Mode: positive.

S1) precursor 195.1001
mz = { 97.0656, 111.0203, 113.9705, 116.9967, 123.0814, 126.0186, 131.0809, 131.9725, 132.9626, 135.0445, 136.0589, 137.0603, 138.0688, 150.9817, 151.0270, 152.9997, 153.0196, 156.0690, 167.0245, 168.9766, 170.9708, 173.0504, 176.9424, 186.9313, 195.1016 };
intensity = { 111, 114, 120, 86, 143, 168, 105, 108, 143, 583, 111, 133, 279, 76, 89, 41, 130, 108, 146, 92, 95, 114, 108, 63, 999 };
By mass alone: 137.0603 C8H9O2+, 97.0656 C6H9O+. Eluted at 2.8 min.

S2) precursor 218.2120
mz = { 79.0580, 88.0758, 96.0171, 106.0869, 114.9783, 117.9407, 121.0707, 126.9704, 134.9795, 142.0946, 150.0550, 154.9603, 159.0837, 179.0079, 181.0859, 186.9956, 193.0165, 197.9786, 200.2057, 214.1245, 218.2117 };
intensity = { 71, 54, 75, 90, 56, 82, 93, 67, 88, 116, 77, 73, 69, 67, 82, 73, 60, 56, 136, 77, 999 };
Tentative composition C12H28NO2+. Eluted at 3.7 min.

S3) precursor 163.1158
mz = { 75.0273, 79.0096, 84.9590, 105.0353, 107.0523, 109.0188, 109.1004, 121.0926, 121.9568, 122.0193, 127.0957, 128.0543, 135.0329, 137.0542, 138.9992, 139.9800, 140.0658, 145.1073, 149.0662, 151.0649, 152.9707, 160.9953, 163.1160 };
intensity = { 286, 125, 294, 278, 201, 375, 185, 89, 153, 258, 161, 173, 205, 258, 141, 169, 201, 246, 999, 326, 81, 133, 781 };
Mass differences fit 2 H2O to 127.0957, C4H8 to 107.0523. Eluted at 3.7 min.

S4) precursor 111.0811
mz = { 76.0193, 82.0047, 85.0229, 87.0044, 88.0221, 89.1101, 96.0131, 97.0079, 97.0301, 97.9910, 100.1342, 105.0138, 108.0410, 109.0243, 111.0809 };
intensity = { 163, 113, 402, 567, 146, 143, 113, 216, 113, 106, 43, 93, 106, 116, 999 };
Tentative composition C7H11O+. May be an in-source fragment. Some main peaks are unassigned, so the spectrum may be mixed. Eluted at 2.8 min.

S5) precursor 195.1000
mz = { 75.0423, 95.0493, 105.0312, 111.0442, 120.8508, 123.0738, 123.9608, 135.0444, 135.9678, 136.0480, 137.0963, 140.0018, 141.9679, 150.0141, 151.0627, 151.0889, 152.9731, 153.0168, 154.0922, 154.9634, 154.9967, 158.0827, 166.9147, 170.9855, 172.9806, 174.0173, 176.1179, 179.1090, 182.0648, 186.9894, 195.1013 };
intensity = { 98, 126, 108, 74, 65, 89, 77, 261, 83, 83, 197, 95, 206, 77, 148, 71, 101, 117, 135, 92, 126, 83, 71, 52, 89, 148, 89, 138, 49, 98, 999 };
By mass alone: 137.0963 C9H13O+, 111.0442 C6H7O2+, 95.0493 C6H7O+. Eluted at 3.6 min.

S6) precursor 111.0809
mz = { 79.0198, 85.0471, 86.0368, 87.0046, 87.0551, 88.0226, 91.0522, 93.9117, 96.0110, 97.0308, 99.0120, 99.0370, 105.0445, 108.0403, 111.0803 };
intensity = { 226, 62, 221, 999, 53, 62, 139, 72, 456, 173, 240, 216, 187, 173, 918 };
No annotation. Eluted at 2.9 min.

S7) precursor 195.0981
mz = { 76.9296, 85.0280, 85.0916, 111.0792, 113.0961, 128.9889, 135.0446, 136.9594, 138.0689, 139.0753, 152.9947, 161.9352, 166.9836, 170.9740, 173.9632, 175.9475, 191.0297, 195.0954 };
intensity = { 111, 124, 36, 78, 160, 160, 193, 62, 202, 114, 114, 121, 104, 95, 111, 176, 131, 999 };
By mass alone: 113.0961 C7H13O+, 85.0280 C4H5O2+. Eluted at 3.9 min.

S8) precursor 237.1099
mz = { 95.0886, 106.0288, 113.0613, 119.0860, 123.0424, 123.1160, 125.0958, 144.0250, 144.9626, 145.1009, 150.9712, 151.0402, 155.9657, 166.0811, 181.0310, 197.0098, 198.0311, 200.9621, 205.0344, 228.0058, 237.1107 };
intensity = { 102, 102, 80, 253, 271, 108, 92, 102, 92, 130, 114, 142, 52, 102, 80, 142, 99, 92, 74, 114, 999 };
By mass alone: 145.1009 C11H13+, 123.1160 C9H15+. Eluted at 3.8 min.

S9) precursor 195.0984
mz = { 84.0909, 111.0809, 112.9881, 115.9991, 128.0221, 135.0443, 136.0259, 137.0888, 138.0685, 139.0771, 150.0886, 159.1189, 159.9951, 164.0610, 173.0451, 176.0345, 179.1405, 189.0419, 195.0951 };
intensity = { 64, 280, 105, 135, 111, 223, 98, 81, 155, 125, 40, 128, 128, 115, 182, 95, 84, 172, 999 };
Mass differences fit C3H9N to 136.0259. By mass alone: 111.0809 C7H11O+. Eluted at 3.7 min.

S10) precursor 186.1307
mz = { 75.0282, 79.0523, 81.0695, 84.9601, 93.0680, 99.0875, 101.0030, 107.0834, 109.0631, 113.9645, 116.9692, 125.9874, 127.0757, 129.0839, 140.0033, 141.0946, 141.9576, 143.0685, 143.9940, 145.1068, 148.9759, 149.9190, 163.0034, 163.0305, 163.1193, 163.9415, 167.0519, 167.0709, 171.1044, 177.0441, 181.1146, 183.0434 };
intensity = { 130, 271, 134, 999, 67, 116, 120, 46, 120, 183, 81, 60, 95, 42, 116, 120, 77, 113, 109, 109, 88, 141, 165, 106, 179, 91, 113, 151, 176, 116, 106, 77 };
By mass alone: 81.0695 C6H9+. Eluted at 3.2 min.

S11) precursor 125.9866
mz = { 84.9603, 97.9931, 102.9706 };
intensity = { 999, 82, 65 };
Likely inorganic or metal-containing ion. Eluted at 3.1 min.

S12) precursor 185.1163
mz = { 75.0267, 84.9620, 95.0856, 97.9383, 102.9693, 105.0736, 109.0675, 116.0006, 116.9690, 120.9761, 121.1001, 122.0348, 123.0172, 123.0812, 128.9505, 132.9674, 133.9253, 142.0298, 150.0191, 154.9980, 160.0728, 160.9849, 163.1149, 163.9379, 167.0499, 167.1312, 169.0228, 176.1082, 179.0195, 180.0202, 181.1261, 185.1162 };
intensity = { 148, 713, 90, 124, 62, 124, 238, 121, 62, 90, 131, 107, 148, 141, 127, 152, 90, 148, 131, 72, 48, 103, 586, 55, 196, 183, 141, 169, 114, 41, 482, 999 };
Tentative composition C10H17O3+. This spectrum alone may not be enough to confirm it. Some main peaks are unassigned, so the spectrum may be mixed. Eluted at 3.3 min.

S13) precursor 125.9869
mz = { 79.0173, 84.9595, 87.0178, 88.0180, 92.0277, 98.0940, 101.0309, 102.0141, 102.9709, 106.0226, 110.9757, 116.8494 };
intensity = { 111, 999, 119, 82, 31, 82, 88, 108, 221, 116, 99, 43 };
Tentative composition C3H6Cl2N+. A better scan would help confirm this. Eluted at 3.1 min.

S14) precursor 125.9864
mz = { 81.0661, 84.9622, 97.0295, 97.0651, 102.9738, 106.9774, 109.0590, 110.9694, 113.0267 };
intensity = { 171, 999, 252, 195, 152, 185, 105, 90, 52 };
Tentative composition C3H6Cl2N+. A better scan would help confirm this. Some main peaks are unassigned, so the spectrum may be mixed. Eluted at 3.3 min.

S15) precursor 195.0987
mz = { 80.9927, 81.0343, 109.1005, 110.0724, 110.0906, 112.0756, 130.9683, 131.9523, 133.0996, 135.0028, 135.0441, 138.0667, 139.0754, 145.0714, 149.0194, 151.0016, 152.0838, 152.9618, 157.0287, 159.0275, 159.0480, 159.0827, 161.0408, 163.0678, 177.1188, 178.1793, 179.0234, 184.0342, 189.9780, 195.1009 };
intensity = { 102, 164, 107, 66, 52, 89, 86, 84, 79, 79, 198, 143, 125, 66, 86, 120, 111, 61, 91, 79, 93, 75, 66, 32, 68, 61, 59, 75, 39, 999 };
By mass alone: 109.1005 C8H13+. Eluted at 2.8 min.

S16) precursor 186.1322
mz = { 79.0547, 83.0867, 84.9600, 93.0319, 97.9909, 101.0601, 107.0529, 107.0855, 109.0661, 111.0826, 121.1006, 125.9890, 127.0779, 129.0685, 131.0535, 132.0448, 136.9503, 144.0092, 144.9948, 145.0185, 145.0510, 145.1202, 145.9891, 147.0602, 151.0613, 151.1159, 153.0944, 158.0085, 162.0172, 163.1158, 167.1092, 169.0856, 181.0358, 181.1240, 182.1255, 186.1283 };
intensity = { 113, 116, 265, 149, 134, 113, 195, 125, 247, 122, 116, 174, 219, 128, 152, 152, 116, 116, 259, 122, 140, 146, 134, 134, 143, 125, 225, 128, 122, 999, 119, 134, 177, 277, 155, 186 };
Unassigned. Eluted at 3.5 min.

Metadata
Acquired on: maXis 4G
Sample metadata: run type: blank
Title: Nobel twin study blood plasma
Tags: blood, serum, twins, NAFLD, Cirrhosis
MassIVE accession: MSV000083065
